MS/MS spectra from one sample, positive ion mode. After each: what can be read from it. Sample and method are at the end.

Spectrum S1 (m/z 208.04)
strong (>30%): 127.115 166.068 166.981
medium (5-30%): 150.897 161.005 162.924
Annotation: Reads as inorganic or metal-containing ion. This scan alone may not settle the call. Confidence 0.71. Elutes at 20.6 min.

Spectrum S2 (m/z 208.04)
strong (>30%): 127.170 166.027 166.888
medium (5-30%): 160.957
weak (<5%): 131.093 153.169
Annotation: Reads as inorganic or metal-containing ion. This scan alone may not settle the call. Confidence 0.78. Elutes at 20.6 min.

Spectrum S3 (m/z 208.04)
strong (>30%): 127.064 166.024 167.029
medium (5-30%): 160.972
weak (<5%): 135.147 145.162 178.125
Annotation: Reads as inorganic or metal-containing ion. This scan alone may not settle the call. Confidence 0.70. Elutes at 20.9 min.

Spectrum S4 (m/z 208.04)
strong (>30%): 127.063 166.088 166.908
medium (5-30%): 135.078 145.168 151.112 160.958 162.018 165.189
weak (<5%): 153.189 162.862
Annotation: Reads as inorganic or metal-containing ion. This scan alone may not settle the call. Confidence 0.68. Elutes at 20.9 min.

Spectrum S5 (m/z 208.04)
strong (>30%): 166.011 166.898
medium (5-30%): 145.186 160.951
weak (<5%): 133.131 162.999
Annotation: Reads as inorganic or metal-containing ion. This scan alone may not settle the call. Confidence 0.76. Elutes at 20.9 min.

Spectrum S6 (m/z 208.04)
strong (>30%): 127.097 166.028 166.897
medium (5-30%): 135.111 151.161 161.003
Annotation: Reads as inorganic or metal-containing ion. This scan alone may not settle the call. Confidence 0.76. Elutes at 21.0 min.

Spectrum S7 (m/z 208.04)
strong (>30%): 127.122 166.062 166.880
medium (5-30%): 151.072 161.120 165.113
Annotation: Reads as inorganic or metal-containing ion. This scan alone may not settle the call. Confidence 0.76. Elutes at 21.0 min.

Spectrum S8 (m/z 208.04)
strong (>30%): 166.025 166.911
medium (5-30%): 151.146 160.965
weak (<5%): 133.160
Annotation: Reads as inorganic or metal-containing ion. This scan alone may not settle the call. Confidence 0.72. Elutes at 21.0 min.

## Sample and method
Sample origin: Thalassiosira pseudonana
Instrument: Thermo Scientific LTQ FT Ultra
Extract: 90:10 water:acetonitrile
Method: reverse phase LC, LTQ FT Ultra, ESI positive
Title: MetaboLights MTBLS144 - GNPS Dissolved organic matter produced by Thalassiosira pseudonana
Tags: Thalassiosira pseudonana
